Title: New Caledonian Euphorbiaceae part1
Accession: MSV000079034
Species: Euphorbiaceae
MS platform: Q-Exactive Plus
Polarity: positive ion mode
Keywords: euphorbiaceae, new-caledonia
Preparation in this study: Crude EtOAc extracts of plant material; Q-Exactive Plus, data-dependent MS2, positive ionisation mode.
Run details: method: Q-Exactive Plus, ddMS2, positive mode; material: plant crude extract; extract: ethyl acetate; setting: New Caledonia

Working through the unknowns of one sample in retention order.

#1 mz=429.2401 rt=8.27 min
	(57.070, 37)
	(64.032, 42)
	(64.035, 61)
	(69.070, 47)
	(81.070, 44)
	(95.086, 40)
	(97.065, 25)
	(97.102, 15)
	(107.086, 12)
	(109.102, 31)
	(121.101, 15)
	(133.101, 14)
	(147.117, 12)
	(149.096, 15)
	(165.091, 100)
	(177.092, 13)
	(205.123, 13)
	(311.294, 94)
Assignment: Small ions: 147.117 C11H15+, 133.101 C10H13+, 109.102 C8H13+, 107.086 C8H11+, 97.102 C7H13+, 97.065 C6H9O+, 95.086 C7H11+, 81.070 C6H9+, 69.070 C5H9+, 57.070 C4H9+.

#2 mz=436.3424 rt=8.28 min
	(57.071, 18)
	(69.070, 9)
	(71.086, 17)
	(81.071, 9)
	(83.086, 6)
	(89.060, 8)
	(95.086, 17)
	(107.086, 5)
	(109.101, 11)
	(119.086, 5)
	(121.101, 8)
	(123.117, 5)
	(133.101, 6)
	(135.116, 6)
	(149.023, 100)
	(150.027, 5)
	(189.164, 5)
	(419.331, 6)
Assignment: Small ions: 135.116 C10H15+, 133.101 C10H13+, 123.117 C9H15+, 119.086 C9H11+, 109.101 C8H13+, 107.086 C8H11+, 95.086 C7H11+, 89.060 C4H9O2+, 83.086 C6H11+, 81.071 C6H9+, 71.086 C5H11+, 69.070 C5H9+, 57.071 C4H9+.

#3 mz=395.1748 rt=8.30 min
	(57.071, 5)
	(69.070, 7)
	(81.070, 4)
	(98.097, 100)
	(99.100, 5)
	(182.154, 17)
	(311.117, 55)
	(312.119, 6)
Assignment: Small ions: 98.097 C6H12N+, 69.070 C5H9+.

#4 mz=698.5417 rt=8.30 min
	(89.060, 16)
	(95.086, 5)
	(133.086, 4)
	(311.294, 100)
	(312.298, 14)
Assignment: Small ions: 89.060 C4H9O2+. Possible markers: 89.060 (polyethylene glycol unit).

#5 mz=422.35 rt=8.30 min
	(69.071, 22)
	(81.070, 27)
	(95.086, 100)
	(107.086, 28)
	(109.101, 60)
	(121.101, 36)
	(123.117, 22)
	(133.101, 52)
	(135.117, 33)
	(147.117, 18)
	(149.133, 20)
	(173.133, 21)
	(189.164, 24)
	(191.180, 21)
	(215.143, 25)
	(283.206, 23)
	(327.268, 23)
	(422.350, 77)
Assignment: Small ions: 173.133 C13H17+, 149.133 C11H17+, 147.117 C11H15+, 135.117 C10H15+, 133.101 C10H13+, 123.117 C9H15+, 109.101 C8H13+, 107.086 C8H11+, 95.086 C7H11+, 81.070 C6H9+, 69.071 C5H9+.

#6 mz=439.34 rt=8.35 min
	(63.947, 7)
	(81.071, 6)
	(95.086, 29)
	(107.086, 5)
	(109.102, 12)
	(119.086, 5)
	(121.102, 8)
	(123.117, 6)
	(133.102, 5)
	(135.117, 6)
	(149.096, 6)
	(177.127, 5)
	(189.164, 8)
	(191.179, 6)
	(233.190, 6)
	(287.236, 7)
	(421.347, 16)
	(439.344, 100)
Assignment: Small ions: 135.117 C10H15+, 133.102 C10H13+, 123.117 C9H15+, 119.086 C9H11+, 109.102 C8H13+, 107.086 C8H11+, 95.086 C7H11+, 81.071 C6H9+.

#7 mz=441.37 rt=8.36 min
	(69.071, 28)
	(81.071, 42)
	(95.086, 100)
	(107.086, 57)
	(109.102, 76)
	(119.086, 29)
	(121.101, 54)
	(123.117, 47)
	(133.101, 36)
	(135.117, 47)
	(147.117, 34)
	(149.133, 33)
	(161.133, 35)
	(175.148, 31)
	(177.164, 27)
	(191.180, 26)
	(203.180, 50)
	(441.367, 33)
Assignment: Small ions: 161.133 C12H17+, 149.133 C11H17+, 147.117 C11H15+, 135.117 C10H15+, 133.101 C10H13+, 123.117 C9H15+, 119.086 C9H11+, 109.102 C8H13+, 107.086 C8H11+, 95.086 C7H11+, 81.071 C6H9+, 69.071 C5H9+.

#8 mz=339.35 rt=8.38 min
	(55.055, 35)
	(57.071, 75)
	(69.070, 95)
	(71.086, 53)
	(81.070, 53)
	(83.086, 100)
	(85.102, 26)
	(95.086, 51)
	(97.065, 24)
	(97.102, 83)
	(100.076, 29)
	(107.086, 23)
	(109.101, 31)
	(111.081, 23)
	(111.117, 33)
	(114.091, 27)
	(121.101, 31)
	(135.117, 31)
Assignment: Small ions: 135.117 C10H15+, 114.091 C6H12NO+, 111.117 C8H15+, 111.081 C7H11O+, 109.101 C8H13+, 107.086 C8H11+, 100.076 C5H10NO+, 97.102 C7H13+, 97.065 C6H9O+, 95.086 C7H11+, 85.102 C6H13+, 83.086 C6H11+, 81.070 C6H9+, 71.086 C5H11+, 69.070 C5H9+, 57.071 C4H9+, 55.055 C4H7+.
